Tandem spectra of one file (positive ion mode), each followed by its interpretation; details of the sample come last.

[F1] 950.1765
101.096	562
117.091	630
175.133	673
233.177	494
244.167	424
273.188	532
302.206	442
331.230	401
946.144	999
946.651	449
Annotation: Low-mass fragments fit 101.096 C6H13O+. No confident formula. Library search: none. RT 587 s.

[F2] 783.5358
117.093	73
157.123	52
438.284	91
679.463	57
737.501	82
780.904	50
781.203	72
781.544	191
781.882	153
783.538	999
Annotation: Low-mass fragments fit 157.123 C9H17O2+. No confident formula. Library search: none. RT 588 s.

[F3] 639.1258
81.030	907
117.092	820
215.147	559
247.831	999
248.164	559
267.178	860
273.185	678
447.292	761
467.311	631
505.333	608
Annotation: Low-mass fragments fit 117.092 C6H13O2+. No confident formula. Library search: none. RT 588 s.

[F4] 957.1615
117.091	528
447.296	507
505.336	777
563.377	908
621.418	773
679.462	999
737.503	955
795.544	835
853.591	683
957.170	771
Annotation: Low-mass fragments fit 117.091 C6H13O2+. No confident formula. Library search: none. RT 589 s.

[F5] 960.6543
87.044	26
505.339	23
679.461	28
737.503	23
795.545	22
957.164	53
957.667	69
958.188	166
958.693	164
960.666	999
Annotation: Low-mass fragments fit 87.044 C4H7O2+. No confident formula. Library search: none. RT 592 s.

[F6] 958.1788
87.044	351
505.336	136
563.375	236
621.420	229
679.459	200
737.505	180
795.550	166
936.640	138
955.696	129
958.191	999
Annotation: Low-mass fragments fit 87.044 C4H7O2+. No confident formula. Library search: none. RT 592 s.

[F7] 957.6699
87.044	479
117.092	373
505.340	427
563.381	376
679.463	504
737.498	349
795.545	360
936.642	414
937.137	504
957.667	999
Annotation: Low-mass fragments fit 87.044 C4H7O2+. No confident formula. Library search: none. RT 593 s.

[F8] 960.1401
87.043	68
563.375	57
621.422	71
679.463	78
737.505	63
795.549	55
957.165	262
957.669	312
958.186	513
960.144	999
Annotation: Low-mass fragments fit 87.043 C4H7O2+. No confident formula. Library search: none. RT 594 s.

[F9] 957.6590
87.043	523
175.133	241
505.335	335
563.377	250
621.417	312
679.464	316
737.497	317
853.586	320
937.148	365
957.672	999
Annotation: Low-mass fragments fit 87.043 C4H7O2+. No confident formula. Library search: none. RT 594 s.

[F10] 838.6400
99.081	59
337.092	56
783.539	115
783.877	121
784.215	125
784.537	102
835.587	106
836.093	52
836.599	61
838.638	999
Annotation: Ion formula probably C46H89NNaO10+. This ion alone may not settle the call. RT 594 s.

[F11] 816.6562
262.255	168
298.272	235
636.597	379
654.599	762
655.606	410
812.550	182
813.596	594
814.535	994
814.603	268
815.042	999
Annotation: Ion formula probably C46H90NO10+. RT 594 s.

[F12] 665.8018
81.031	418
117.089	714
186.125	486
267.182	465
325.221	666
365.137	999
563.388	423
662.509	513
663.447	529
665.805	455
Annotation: Likely inorganic or metal-containing ion. This scan alone may not settle the call. RT 595 s.

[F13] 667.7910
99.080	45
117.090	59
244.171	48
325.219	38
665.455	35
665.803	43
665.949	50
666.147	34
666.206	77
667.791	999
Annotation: Likely inorganic or metal-containing ion. This scan alone may not settle the call. RT 596 s.

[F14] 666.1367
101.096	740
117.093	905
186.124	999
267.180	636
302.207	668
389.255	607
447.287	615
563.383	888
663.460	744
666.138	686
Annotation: Likely inorganic or metal-containing ion. This scan alone may not settle the call. RT 597 s.

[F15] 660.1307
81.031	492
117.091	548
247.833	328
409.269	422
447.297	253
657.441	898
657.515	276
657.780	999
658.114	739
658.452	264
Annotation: Low-mass fragments fit 117.091 C6H13O2+. No confident formula. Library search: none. RT 598 s.

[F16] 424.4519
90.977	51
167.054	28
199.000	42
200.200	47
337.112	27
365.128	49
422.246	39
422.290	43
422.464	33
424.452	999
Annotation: Ion formula probably C28H58NO+. This scan alone may not settle the call. RT 598 s.

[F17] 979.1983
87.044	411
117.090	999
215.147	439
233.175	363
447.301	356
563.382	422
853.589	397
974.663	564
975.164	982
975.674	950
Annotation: Low-mass fragments fit 87.044 C4H7O2+. No confident formula. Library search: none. RT 601 s.

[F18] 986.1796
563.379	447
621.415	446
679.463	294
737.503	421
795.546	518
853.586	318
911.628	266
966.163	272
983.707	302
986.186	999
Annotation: No confident formula. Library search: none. RT 606 s.

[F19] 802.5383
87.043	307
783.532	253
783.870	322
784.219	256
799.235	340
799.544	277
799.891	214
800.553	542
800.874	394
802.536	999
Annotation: Low-mass fragments fit 87.043 C4H7O2+. No confident formula. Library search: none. RT 606 s.

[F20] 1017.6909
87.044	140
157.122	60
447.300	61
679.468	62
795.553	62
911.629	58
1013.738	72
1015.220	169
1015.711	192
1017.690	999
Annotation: Low-mass fragments fit 157.122 C9H17O2+, 87.044 C4H7O2+. No confident formula. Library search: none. RT 614 s.

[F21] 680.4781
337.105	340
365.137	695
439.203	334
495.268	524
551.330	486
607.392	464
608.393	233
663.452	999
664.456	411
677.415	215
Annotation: Ion formula probably C42H67NO4P+. This scan alone may not settle the call. RT 616 s.

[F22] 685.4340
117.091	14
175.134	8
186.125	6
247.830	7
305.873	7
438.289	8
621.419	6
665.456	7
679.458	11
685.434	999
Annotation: Ion formula probably C42H63NaO4P+. This ion alone may not settle the call. RT 617 s.

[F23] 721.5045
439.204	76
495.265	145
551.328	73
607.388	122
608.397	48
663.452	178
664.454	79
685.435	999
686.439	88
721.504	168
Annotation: Ion formula probably C44H70N2O4P+. This ion alone may not settle the call. Much of the strong signal is not assigned to this ion. RT 617 s.

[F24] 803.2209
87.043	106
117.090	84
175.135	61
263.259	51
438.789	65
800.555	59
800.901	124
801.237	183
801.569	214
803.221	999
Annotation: Low-mass fragments fit 87.043 C4H7O2+. No confident formula. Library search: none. RT 620 s.

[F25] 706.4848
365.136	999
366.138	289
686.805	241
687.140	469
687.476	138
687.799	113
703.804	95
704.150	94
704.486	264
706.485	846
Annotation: No confident formula. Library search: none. RT 624 s.

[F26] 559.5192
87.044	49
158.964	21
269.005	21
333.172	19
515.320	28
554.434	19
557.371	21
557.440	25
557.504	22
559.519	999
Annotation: Ion formula probably C34H68N2NaO2+. This ion alone may not settle the call. RT 625 s.

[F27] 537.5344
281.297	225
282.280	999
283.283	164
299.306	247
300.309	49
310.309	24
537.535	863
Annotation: [M+H]+ of C34H68N2O2; a weak lead is N-[2-(hexadecanoylamino)ethyl]hexadecanamide, CCCCCCCCCCCCCCCC(=O)NCCNC(=O)CCCCCCCCCCCCCCC or something close to it. RT 628 s.
Peaks: 282.280 C18H36NO+ | 299.306 C18H39N2O+ | 537.535 precursor
Candidates for C34H68N2O2 [M+H]+, with the chance of each: N-[2-(hexadecanoylamino)ethyl]hexadecanamide, CCCCCCCCCCCCCCCC(=O)NCCNC(=O)CCCCCCCCCCCCCCC (0.68) | something else (0.32)

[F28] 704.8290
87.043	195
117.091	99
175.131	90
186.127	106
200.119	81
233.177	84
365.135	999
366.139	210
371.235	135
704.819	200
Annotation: Low-mass fragments fit 117.091 C6H13O2+. No confident formula. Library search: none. RT 628 s.

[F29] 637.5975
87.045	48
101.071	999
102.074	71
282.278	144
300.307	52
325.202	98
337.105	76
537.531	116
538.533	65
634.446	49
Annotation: Likely inorganic or metal-containing ion. This scan alone may not settle the call. RT 629 s.

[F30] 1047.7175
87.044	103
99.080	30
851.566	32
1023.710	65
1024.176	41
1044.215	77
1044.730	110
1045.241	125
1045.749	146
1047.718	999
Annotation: Low-mass fragments fit 87.044 C4H7O2+. No confident formula. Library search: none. RT 629 s.

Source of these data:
Organism or sample type: Homo sapiens
Mass spectrometer: maXis
Material: feces
Data set: Danone fermentation study
